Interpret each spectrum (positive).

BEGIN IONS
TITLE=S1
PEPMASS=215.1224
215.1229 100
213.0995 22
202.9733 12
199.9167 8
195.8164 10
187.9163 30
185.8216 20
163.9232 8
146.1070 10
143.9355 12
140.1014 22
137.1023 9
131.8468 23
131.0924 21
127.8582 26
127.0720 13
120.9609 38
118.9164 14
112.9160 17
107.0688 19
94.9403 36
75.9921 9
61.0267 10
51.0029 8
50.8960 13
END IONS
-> No annotation. Eluted at 6.5 min. CE 15.

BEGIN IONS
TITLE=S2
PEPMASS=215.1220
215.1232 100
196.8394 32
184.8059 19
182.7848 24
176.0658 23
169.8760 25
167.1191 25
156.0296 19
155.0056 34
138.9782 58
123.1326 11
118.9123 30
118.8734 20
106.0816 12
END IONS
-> Losses from the precursor: CH4S to 167.1191. Eluted at 6.5 min. CE 15.

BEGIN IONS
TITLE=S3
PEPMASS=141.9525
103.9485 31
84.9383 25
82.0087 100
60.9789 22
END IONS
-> Likely inorganic or metal-containing ion. A better scan would help confirm this. Estimated probability 0.77. Eluted at 0.6 min. CE 15.

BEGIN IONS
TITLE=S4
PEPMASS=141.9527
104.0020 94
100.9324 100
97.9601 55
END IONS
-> Likely inorganic or metal-containing ion. A better scan would help confirm this. Estimated probability 0.78. Eluted at 3.0 min. CE 15.

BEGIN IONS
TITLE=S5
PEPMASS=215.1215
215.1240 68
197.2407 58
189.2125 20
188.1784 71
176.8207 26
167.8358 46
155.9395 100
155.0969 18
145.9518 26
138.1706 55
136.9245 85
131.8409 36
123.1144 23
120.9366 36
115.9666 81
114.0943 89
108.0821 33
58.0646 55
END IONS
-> Not annotated. Eluted at 6.4 min. CE 15.

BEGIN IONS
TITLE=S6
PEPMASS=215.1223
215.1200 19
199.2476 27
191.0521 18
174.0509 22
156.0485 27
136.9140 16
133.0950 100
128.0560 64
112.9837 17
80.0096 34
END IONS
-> Losses from the precursor: C3H9N to 156.0485. Eluted at 7.5 min. CE 15.

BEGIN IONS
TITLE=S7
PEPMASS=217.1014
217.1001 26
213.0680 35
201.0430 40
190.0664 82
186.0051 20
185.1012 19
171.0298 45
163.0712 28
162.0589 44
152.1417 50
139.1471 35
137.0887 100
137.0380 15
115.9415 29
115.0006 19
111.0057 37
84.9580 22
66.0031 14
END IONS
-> Losses from the precursor: 3 H2O to 163.0712. Eluted at 5.1 min. CE 15.

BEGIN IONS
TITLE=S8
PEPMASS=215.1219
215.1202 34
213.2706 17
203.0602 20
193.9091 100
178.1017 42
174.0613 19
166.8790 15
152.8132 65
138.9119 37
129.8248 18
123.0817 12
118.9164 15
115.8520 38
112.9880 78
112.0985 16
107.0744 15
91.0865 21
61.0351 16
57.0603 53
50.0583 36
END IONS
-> Not annotated. Eluted at 6.4 min. CE 15.

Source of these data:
Instrument: Waters SYNAPT G2-S
